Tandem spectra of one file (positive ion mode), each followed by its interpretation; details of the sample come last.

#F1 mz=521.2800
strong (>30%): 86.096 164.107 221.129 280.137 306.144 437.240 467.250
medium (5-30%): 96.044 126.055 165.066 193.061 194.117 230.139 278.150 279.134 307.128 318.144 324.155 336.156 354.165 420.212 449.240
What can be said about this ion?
Mass differences fit 3 H2O to 467.250. Fragments with one fitting formula: 164.107 C10H14NO+, 96.044 C5H6NO+, 86.096 C5H12N+. Commonly read as 86.096 (leucine or isoleucine immonium), though other structures fit. No confident formula. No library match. It comes off at 2.2 min.

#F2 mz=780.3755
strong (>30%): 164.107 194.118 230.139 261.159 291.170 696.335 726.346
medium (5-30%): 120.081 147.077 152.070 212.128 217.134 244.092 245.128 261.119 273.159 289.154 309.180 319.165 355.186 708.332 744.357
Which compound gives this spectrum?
Mass differences fit 2 H2O to 744.357, 3 H2O to 726.346. Fragments with one fitting formula: 164.107 C10H14NO+, 147.077 C5H11N2O3+, 120.081 C8H10N+. No confident formula. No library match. It comes off at 2.2 min.

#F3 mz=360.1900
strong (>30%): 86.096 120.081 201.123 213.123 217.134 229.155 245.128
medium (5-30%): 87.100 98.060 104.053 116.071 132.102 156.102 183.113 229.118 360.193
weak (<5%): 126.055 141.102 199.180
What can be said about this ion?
Ion C19H26N3O4+, likely [M+H]+ of C19H25N3O4; structure open. Estimated probability 0.76. It comes off at 2.2 min.
Peaks:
  86.096 C5H12N+
  98.060 C5H8NO+
  116.071 C5H10NO2+
  120.081 C8H10N+
  132.102 C6H14NO2+
  141.102 C7H13N2O+
  156.102 C8H14NO2+
  183.113 C9H15N2O2+ loss of C10H11NO2
  201.123 C9H17N2O3+ loss of C10H9NO
  213.123 C10H17N2O3+ loss of C9H9NO
  217.134 C13H17N2O+ loss of C6H9NO3
  229.118 C10H17N2O4+ loss of C9H9N
  229.155 C11H21N2O3+ loss of C8H5NO
  245.128 C14H17N2O2+ loss of C5H9NO2
  360.193 C19H26N3O4+ precursor
Candidates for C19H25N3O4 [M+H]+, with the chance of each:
  Phe-Pro-Pro, NC(Cc1ccccc1)C(=O)N1CCCC1C(=O)N1CCCC1C(=O)O 0.26
  Pro-Phe-Pro, O=C(NC(Cc1ccccc1)C(=O)N1CCCC1C(=O)O)C1CCCN1 0.07
  other 0.67

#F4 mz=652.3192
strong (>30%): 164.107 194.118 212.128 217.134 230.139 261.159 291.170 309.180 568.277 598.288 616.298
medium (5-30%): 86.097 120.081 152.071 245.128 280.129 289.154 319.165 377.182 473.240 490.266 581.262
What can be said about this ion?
Ion C30H46N5O11+, likely [M+H]+ of C30H45N5O11; structure open. Estimated probability 0.73. It comes off at 2.2 min.
Peaks:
  86.097 C5H12N+
  120.081 C8H10N+
  152.071 C8H10NO2+
  164.107 C10H14NO+
  194.118 C11H16NO2+
  212.128 C11H18NO3+
  217.134 C13H17N2O+
  230.139 C11H20NO4+
  245.128 C14H17N2O2+
  261.159 C15H21N2O2+
  280.129 C13H18N3O4+
  289.154 C16H21N2O3+
  291.170 C16H23N2O3+
  309.180 C16H25N2O4+
  319.165 C17H23N2O4+
  490.266 C24H36N5O6+ loss of C6H10O5
  581.262 C30H37N4O8+ loss of H9NO3
  598.288 C30H40N5O8+ loss of 3 H2O
  616.298 C30H42N5O9+ loss of 2 H2O

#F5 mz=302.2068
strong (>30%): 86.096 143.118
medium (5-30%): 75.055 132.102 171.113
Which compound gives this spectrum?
Tentatively Gly-Leu-Ile, CCC(C)C(NC(=O)C(CC(C)C)NC(=O)CN)C(=O)O or a related isomer (C14H27N3O4, [M+H]+). Estimated probability 0.50. It comes off at 2.2 min.
Peaks:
  75.055 C2H7N2O+
  86.096 C5H12N+
  132.102 C6H14NO2+ loss of C8H14N2O2
  143.118 C7H15N2O+ loss of C7H13NO3
  171.113 C8H15N2O2+ loss of C6H13NO2
Candidates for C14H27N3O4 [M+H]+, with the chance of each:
  Gly-Ile-Ile, CCC(C)C(NC(=O)C(NC(=O)CN)C(C)CC)C(=O)O 0.17
  Gly-Leu-Ile, CCC(C)C(NC(=O)C(CC(C)C)NC(=O)CN)C(=O)O 0.05
  Gly-Ile-Leu, CCC(C)C(NC(=O)CN)C(=O)NC(CC(C)C)C(=O)O 0.04
  other 0.74

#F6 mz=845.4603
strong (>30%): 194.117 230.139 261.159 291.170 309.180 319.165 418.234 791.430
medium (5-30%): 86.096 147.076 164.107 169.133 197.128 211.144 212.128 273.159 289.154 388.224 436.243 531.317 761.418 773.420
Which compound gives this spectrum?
Mass differences fit 3 H2O to 791.430. Fragments with one fitting formula: 147.076 C5H11N2O3+, 86.096 C5H12N+. Commonly read as 86.096 (leucine or isoleucine immonium), though other structures fit. No confident formula. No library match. It comes off at 2.3 min.

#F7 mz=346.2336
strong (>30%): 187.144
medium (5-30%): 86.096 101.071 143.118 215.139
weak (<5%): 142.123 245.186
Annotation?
Tentatively Thr-Ile-Leu, CCC(C)C(NC(=O)C(N)C(C)O)C(=O)NC(CC(C)C)C(=O)O or a related isomer (C16H31N3O5, [M+H]+). Class: Polypeptides. Estimated probability 0.51. It comes off at 2.3 min.
Peaks:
  86.096 C5H12N+
  101.071 C4H9N2O+
  143.118 C7H15N2O+
  187.144 C9H19N2O2+ loss of C7H13NO3
  215.139 C10H19N2O3+ loss of C6H13NO2
Candidates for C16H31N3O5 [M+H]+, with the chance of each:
  Thr-Ile-Leu, CCC(C)C(NC(=O)C(N)C(C)O)C(=O)NC(CC(C)C)C(=O)O 0.09
  Thr-Ile-Ile, CCC(C)C(NC(=O)C(NC(=O)C(N)C(C)O)C(C)CC)C(=O)O 0.05
  Thr-Leu-Leu, CC(C)CC(NC(=O)C(CC(C)C)NC(=O)C(N)C(C)O)C(=O)O 0.05
  Thr-Leu-Ile, CCC(C)C(NC(=O)C(CC(C)C)NC(=O)C(N)C(C)O)C(=O)O 0.04
  other 0.77

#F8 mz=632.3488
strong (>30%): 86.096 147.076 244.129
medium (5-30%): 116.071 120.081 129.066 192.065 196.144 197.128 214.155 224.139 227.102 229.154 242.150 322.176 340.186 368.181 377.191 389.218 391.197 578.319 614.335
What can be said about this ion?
Fragments with one fitting formula: 147.076 C5H11N2O3+, 129.066 C5H9N2O2+, 120.081 C8H10N+, 116.071 C5H10NO2+, 86.096 C5H12N+. Commonly read as 120.081 (phenylalanine immonium), 86.096 (leucine or isoleucine immonium), though other structures fit. Candidate ion formulas, none certain: C28H50N5O11+, score 0.26. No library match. It comes off at 2.3 min.

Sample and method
Species: Zea mays
MS platform: Q-Exactive
Preparation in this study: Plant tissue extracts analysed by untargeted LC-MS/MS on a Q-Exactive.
Sample: time: time point T3; treatment: uninoculated control; material: seed
Dataset: Corn Time Laps II
Tags: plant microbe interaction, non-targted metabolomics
